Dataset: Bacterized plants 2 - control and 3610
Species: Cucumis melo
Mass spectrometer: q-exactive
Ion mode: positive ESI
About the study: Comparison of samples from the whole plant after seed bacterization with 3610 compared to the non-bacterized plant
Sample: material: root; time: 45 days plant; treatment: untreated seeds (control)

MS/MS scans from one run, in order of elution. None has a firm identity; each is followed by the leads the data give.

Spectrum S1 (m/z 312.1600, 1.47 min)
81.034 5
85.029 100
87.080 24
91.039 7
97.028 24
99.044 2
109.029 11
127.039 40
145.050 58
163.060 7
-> By mass alone: 91.039 C3H7O3+, 85.029 C4H5O2+, 81.034 C5H5O+.

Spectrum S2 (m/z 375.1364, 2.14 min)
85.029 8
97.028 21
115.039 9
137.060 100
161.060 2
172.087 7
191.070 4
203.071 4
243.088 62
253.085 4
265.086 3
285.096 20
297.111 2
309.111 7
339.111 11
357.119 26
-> By mass alone: 115.039 C5H7O3+, 85.029 C4H5O2+.

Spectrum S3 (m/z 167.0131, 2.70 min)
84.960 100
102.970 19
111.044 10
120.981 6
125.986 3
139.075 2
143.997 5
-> Reads as inorganic or metal-containing ion. (p = 0.80)

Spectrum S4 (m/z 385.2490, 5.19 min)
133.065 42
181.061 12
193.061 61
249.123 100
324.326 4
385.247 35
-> C23H33N2O3+; most likely C23H32N2O3 as [M+H]+. No structure assigned. Class: Quinolines and derivatives. (p = 0.72).
Peaks:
  m/z 385.247 C23H33N2O3+ precursor
  m/z 249.123 C13H17N2O3+
  m/z 193.061 C9H9N2O3+
  m/z 181.061 C8H9N2O3+
  m/z 133.065 C9H9O+
Chance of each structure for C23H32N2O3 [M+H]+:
  23% CCCCn1c(=O)c(OCC=C(C)CCC=C(C)C)c(O)c2ccc(N)cc21
  12% CCCCn1c(=O)c(O)c(OCC=C(C)CCC=C(C)C)c2ccc(N)cc21
  8% CCCCOc1c(OCC=C(C)CCC=C(C)C)c2ccc(N)cc2[nH]c1=O
  6% CCCCOc1c(OCC=C(C)CCC=C(C)C)c(=O)[nH]c2cc(N)ccc12
  51% other

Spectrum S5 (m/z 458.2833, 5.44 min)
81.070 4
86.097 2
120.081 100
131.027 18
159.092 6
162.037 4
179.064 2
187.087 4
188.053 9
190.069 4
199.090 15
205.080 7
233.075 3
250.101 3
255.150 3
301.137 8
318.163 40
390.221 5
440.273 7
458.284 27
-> Best ion formula, uncertain: C26H40N3O2S+. (p = 0.54).
Peaks:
  m/z 458.284 C26H40N3O2S+ precursor
  m/z 440.273 C26H38N3OS+ loss of H2O
  m/z 390.221 C21H32N3O2S+ loss of C5H8
  m/z 318.163 C17H24N3OS+
  m/z 301.137 C17H21N2OS+
  m/z 205.080 C11H13N2S+
  m/z 199.090 C9H15N2OS+
  m/z 190.069 C11H12NS+
  m/z 188.053 C11H10NS+
  m/z 159.092 C10H11N2+
  m/z 131.027 C4H7N2OS+
  m/z 120.081 C8H10N+
  m/z 81.070 C6H9+
Chance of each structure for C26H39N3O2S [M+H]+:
  15% CCCCCCC(=O)N(CCC)CCC(C)C(=O)NC(Cc1ccccc1)c1nccs1
  85% other

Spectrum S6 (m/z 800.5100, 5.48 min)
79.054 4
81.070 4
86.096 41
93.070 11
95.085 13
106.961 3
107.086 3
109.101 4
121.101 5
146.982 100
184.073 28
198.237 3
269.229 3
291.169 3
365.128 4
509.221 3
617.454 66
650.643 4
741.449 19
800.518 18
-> By mass alone: 121.101 C9H13+, 95.085 C7H11+, 93.070 C7H9+, 86.096 C5H12N+.

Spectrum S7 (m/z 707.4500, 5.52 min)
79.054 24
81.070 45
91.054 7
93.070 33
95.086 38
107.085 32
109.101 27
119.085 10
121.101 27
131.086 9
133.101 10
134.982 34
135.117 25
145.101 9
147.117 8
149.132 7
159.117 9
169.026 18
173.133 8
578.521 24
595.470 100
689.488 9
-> By mass alone: 173.133 C13H17+, 159.117 C12H15+, 149.132 C11H17+, 147.117 C11H15+, 145.101 C11H13+, 135.117 C10H15+, 133.101 C10H13+, 131.086 C10H11+, 121.101 C9H13+, 119.085 C9H11+, 109.101 C8H13+, 107.085 C8H11+, 95.086 C7H11+, 93.070 C7H9+, 91.054 C7H7+, 81.070 C6H9+, 79.054 C6H7+. Ranked ion formulas (unconfirmed): C41H64NaO8+ 0.09.

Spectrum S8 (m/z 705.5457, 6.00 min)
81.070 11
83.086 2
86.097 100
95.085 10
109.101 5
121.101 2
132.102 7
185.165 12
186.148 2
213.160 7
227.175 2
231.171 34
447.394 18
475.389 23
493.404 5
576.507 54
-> By mass alone: 109.101 C8H13+, 95.085 C7H11+, 86.097 C5H12N+, 81.070 C6H9+.

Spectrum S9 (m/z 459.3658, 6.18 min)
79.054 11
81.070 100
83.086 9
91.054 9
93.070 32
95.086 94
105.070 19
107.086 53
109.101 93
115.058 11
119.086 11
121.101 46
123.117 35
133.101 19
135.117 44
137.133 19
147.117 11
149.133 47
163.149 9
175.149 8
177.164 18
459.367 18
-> Ranked ion formulas (unconfirmed): C30H51OS+ 0.84; C26H51O6+ 0.16. If C30H51OS+: assigned ions: 177.164 C13H21+, 175.149 C13H19+, 163.149 C12H19+, 149.133 C11H17+, 147.117 C11H15+, 137.133 C10H17+, 135.117 C10H15+, 133.101 C10H13+, 123.117 C9H15+, 121.101 C9H13+, 119.086 C9H11+, 115.058 C6H11S+, 109.101 C8H13+, 107.086 C8H11+, 105.070 C8H9+, 95.086 C7H11+, 93.070 C7H9+, 91.054 C7H7+, 83.086 C6H11+, 81.070 C6H9+, 79.054 C6H7+.

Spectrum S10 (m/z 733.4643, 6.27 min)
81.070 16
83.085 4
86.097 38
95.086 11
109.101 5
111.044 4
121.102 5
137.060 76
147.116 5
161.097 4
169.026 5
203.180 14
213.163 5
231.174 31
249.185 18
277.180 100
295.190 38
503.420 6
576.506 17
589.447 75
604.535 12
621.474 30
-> By mass alone: 109.101 C8H13+, 95.086 C7H11+, 86.097 C5H12N+, 81.070 C6H9+. Ranked ion formulas (unconfirmed): C40H65N2O10+ 0.09.

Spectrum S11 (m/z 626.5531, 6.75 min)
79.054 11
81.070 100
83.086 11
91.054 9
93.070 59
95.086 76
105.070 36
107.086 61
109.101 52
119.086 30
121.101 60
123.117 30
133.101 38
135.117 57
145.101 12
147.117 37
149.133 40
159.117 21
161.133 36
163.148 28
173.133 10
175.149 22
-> Best ion formula, uncertain: C41H72NO3+. (p = 0.69).
Peaks:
  m/z 175.149 C13H19+
  m/z 173.133 C13H17+
  m/z 163.148 C12H19+
  m/z 161.133 C12H17+
  m/z 159.117 C12H15+
  m/z 149.133 C11H17+
  m/z 147.117 C11H15+
  m/z 145.101 C11H13+
  m/z 135.117 C10H15+
  m/z 133.101 C10H13+
  m/z 123.117 C9H15+
  m/z 121.101 C9H13+
  m/z 119.086 C9H11+
  m/z 109.101 C8H13+
  m/z 107.086 C8H11+
  m/z 105.070 C8H9+
  m/z 95.086 C7H11+
  m/z 93.070 C7H9+
  m/z 91.054 C7H7+
  m/z 83.086 C6H11+
  m/z 81.070 C6H9+
  m/z 79.054 C6H7+

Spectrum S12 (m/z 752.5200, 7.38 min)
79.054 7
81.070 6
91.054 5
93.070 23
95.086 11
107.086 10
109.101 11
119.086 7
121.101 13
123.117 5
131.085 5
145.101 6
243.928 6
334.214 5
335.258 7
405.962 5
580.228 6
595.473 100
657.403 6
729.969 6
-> Tentatively CCC=CCC=CCC=CCC=CCCCCC(=O)OC(COC(=O)CCCCCCCC=CCC=CCCCCCC)COP(=O)(O)OCC or a related isomer (C42H71O8P, [M+NH4]+). (p = 0.52).
Peaks:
  m/z 335.258 C21H35O3+
  m/z 334.214 C16H33NO4P+
  m/z 145.101 C11H13+
  m/z 131.085 C10H11+
  m/z 123.117 C9H15+
  m/z 121.101 C9H13+
  m/z 119.086 C9H11+
  m/z 109.101 C8H13+
  m/z 107.086 C8H11+
  m/z 95.086 C7H11+
  m/z 93.070 C7H9+
  m/z 91.054 C7H7+
  m/z 81.070 C6H9+
  m/z 79.054 C6H7+

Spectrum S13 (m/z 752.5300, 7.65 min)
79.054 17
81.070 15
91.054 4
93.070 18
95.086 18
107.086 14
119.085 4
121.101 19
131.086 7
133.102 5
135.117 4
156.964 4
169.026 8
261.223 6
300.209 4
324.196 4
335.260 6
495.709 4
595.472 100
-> By mass alone: 133.102 C10H13+, 131.086 C10H11+, 121.101 C9H13+, 107.086 C8H11+, 95.086 C7H11+, 93.070 C7H9+, 81.070 C6H9+, 79.054 C6H7+.

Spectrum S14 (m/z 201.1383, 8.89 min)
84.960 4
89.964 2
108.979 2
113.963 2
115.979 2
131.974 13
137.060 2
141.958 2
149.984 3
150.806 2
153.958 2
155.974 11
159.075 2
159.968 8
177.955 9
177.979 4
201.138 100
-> Reads as inorganic or metal-containing ion. (p = 0.80)
